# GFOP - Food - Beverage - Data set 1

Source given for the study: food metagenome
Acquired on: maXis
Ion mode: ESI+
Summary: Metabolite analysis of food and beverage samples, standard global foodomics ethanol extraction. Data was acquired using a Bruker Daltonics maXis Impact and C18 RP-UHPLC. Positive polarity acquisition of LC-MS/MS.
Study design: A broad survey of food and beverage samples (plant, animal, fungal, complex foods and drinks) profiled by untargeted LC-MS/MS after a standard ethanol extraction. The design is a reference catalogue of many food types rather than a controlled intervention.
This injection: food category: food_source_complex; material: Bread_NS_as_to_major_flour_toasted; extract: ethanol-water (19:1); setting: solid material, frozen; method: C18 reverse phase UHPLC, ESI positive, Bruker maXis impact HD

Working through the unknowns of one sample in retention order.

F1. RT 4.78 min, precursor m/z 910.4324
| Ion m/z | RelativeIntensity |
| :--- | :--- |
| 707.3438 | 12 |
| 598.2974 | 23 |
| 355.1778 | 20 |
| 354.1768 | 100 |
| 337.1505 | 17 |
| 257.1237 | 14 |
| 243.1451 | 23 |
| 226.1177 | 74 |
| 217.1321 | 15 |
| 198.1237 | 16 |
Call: Tentative composition C46H61N7NaO11+. This ion alone may not settle the call.
Peak formulas, by exact mass: 226.1177: C10H16N3O3+

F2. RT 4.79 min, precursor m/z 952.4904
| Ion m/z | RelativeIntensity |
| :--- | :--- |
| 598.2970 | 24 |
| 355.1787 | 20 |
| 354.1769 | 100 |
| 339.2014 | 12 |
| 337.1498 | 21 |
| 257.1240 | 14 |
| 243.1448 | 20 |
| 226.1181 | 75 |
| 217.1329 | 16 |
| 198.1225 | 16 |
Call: No confident match or formula.

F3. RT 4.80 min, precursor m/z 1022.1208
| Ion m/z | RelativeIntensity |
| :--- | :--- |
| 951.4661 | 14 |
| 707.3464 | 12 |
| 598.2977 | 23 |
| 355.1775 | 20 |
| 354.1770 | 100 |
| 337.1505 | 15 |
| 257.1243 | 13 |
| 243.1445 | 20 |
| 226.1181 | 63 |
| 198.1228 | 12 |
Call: Unknown.

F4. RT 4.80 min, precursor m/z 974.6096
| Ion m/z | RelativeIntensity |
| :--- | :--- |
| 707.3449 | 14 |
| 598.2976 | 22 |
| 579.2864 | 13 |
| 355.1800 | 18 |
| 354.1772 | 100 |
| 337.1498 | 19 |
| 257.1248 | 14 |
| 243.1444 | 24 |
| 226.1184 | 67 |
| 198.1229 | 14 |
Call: Unassigned.

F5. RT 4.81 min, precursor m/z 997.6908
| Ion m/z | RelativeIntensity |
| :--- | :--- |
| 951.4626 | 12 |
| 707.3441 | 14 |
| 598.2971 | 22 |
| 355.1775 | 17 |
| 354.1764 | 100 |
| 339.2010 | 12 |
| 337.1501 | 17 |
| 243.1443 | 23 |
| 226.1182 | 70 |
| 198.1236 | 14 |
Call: Unknown.

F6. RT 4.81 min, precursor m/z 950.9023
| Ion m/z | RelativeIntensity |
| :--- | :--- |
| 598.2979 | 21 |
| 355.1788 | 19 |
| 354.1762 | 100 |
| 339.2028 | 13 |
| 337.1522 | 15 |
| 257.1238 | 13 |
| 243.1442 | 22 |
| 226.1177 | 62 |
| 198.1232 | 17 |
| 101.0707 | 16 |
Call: By mass alone: 101.0707 C4H9N2O+.

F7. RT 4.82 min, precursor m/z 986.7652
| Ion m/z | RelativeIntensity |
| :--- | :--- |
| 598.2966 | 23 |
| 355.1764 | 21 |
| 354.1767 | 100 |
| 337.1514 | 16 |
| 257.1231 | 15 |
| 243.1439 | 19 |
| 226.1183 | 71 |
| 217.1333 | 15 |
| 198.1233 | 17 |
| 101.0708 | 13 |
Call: By mass alone: 101.0708 C4H9N2O+.

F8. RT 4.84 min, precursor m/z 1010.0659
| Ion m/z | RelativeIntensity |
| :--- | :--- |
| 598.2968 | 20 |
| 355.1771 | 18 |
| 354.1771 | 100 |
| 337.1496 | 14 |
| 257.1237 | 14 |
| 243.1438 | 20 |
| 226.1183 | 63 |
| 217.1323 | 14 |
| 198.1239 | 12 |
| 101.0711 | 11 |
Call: By mass alone: 101.0711 C4H9N2O+.

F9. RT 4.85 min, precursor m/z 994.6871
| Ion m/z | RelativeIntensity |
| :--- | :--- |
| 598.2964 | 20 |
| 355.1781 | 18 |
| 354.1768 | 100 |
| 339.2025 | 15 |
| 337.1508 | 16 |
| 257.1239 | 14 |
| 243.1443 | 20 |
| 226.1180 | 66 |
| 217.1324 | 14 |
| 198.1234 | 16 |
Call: Unknown.

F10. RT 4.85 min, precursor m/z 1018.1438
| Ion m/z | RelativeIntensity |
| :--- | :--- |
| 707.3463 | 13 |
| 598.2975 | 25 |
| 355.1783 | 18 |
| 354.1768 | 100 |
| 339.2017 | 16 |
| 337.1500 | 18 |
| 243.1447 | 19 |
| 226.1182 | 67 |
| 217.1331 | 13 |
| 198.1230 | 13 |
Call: No annotation.

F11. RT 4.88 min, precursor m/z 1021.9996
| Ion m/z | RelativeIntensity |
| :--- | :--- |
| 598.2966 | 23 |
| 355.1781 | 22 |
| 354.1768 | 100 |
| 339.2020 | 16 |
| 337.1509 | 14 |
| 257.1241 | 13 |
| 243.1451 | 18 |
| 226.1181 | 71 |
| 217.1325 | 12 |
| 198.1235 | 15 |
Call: Unassigned.

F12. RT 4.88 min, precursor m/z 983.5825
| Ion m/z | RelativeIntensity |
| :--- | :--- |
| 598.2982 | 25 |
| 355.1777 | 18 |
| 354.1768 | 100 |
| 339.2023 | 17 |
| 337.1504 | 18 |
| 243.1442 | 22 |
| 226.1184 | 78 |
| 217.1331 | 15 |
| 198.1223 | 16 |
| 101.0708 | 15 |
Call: By mass alone: 101.0708 C4H9N2O+.

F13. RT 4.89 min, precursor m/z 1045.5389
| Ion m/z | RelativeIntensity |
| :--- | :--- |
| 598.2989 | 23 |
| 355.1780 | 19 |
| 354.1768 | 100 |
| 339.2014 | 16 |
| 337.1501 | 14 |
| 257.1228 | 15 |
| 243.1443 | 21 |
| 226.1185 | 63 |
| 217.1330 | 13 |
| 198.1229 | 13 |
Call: Unassigned.

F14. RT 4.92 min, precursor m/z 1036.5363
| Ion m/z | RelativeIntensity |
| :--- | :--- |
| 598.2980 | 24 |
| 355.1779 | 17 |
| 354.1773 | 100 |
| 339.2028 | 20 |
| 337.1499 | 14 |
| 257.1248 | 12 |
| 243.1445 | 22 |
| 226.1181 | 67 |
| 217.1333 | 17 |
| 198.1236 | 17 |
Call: No annotation.

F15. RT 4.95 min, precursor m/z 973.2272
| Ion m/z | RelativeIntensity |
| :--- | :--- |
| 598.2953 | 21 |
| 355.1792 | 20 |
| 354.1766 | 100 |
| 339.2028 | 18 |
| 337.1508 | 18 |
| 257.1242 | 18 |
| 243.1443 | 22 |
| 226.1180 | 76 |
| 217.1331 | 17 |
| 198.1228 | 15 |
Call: Not annotated.

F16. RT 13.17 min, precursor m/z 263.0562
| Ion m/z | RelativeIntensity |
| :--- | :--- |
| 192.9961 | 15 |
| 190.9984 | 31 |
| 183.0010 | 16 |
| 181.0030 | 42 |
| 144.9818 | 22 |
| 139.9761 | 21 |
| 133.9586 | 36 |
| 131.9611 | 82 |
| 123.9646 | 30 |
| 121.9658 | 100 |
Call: Likely inorganic or metal-containing ion.
